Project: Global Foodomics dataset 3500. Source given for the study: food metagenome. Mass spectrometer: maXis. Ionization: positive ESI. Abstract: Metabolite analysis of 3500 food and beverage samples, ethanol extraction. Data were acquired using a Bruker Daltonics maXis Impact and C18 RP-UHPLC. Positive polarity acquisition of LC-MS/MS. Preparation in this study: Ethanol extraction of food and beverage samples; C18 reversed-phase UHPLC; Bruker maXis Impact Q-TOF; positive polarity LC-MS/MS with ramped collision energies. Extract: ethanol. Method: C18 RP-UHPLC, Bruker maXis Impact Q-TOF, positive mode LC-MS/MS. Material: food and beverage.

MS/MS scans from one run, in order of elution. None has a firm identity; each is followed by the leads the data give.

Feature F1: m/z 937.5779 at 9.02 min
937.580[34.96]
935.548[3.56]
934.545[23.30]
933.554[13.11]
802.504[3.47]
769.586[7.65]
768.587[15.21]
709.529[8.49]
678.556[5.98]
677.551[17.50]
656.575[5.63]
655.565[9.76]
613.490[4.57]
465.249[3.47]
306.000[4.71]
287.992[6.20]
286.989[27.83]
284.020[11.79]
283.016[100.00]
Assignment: Probably PI 40:4, C49H87O13P, as [M+Na]+. Confidence 0.76.

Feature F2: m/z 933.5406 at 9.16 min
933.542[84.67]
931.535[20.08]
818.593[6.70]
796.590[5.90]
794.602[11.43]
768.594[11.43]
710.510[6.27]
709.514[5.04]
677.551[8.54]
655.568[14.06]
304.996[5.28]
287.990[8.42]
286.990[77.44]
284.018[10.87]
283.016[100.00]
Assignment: Ion C49H83NaO13P+, likely [M+Na]+ of C49H83O13P; structure open. Confidence 0.73.

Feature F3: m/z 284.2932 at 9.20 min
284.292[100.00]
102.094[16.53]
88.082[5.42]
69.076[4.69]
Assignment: Composition C18H38NO+; not identified further.

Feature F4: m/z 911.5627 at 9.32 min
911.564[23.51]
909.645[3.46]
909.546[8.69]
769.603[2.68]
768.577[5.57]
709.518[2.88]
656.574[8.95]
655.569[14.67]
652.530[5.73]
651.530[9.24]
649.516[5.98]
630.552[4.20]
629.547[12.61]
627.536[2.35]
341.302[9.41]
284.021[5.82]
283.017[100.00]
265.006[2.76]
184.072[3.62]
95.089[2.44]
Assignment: Probably PI 38:3, C47H85O13P, as [M+Na]+. Confidence 0.89.
Fragment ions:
m/z 911.564 C47H85NaO13P+ (precursor)
m/z 341.302 C21H41O3+

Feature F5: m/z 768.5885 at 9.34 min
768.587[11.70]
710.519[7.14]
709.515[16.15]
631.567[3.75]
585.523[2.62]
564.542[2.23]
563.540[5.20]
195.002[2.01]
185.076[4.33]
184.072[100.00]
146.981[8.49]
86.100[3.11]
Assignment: Probably PC O-36:4, C44H82NO7P, as [M+H]+. A better scan would help confirm this. Confidence 0.80.
Fragment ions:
m/z 768.587 C44H83NO7P+ (precursor)
m/z 709.515 C41H74O7P+
m/z 563.540 C37H71O3+
m/z 184.072 C5H15NO4P+

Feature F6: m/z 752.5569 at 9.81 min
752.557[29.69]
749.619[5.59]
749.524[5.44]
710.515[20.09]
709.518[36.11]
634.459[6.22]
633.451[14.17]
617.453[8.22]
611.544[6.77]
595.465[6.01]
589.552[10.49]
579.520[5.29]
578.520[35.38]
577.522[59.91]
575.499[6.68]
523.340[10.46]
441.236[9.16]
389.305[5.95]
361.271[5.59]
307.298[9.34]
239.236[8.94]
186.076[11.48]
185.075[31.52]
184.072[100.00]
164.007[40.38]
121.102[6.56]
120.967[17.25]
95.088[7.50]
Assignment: Tentative composition C41H80NNaO7P+. Likely class: Glycerophospholipids. Confidence 0.69.
Fragment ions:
m/z 752.557 C41H80NNaO7P+ (precursor)
m/z 710.515 C38H74NNaO7P+
m/z 709.518 C39H75NaO7P+
m/z 441.236 C21H39NaO6P+
m/z 239.236 C16H31O+
m/z 164.007 C2H8NNaO4P+
m/z 121.102 C9H13+
m/z 120.967 C2H2O4P+

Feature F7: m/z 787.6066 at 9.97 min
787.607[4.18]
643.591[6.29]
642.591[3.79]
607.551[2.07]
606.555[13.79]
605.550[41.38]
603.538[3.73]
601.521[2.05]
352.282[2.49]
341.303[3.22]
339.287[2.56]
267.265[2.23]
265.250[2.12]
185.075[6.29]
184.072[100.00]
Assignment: Tentative composition C44H85NO8P+. What was isolated is the M+1 isotope of that ion. Confidence 0.52.

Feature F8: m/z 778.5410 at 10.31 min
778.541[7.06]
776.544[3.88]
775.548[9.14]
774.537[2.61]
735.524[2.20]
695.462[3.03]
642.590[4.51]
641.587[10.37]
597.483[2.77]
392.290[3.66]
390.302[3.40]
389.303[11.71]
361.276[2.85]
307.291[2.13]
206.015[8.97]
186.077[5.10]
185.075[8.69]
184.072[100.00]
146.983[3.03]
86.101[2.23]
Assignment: Ion C44H77NO8P+, likely [M+H]+ of C44H76NO8P; structure open. Likely class: Glycerophospholipids. Confidence 0.89.
Fragment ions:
m/z 778.541 C44H77NO8P+ (precursor)
m/z 641.587 C43H77O3+
m/z 389.303 C25H41O3+
m/z 184.072 C5H15NO4P+
